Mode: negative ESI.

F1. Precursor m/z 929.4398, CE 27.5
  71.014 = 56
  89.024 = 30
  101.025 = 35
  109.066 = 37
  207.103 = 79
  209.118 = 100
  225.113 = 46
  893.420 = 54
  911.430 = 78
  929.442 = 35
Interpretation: Ion formula probably C45H69O20-.
Peak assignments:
  71.014 = C3H3O2-
  89.024 = C3H5O3-
  101.025 = C4H5O3-
  109.066 = C7H9O-
  207.103 = C12H15O3-
  209.118 = C12H17O3-
  225.113 = C12H17O4-
  893.420 = C45H65O18-
  911.430 = C45H67O19-
  929.442 = C45H69O20- (precursor)

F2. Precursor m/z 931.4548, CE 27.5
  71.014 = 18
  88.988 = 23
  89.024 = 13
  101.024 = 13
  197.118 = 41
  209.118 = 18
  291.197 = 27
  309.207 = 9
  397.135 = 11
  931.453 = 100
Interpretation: Ion C45H71O20-, likely [M-H]- of C45H72O20; structure open.
Peak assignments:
  71.014 = C3H3O2-
  88.988 = C2HO4-
  89.024 = C3H5O3-
  101.024 = C4H5O3-
  197.118 = C11H17O3-
  209.118 = C12H17O3-
  291.197 = C18H27O3-
  309.207 = C18H29O4-
  397.135 = C15H25O12-
  931.453 = C45H71O20- (precursor)

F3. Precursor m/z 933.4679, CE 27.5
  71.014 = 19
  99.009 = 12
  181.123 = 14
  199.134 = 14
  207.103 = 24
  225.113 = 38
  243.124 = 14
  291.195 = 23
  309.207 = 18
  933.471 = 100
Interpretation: Ion C45H73O20-, likely [M-H]- of C45H74O20; structure open.
Peak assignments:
  71.014 = C3H3O2-
  99.009 = C4H3O3-
  181.123 = C11H17O2-
  199.134 = C11H19O3-
  207.103 = C12H15O3-
  225.113 = C12H17O4-
  243.124 = C12H19O5-
  309.207 = C18H29O4-
  933.471 = C45H73O20- (precursor)

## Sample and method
Source given for the study: Aconitum carmichaelii
Mass spectrometer: Q Exactive
Study: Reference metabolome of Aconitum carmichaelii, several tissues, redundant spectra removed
